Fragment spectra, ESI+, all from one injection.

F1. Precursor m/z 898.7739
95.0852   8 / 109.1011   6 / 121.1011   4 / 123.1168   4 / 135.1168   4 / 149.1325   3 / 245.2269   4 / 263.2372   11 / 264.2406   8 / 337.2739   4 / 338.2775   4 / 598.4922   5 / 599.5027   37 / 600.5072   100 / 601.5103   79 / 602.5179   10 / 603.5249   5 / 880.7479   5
Ion formula C57H102NO6+; adduct and structure open. What was isolated is the M+2 isotope of that ion. Eluted at 26.7 min.

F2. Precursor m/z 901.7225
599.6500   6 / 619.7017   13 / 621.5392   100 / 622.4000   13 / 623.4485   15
Best ion formula, uncertain: C57H98NaO6+. Eluted at 26.7 min.
Peaks: m/z 599.6500 C43H83+

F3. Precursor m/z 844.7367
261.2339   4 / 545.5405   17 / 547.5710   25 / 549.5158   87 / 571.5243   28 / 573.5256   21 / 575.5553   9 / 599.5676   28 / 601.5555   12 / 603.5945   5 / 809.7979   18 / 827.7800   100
Best ion formula, uncertain: C53H98NO6+. Eluted at 26.7 min.

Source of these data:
Organism or sample type: Homo sapiens
Study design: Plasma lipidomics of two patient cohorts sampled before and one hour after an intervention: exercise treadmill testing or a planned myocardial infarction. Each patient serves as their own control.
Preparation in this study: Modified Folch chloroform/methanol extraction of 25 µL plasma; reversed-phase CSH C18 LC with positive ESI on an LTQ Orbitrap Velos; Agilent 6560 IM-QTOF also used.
Material: plasma
Extract: modified Folch chloroform/methanol
Method: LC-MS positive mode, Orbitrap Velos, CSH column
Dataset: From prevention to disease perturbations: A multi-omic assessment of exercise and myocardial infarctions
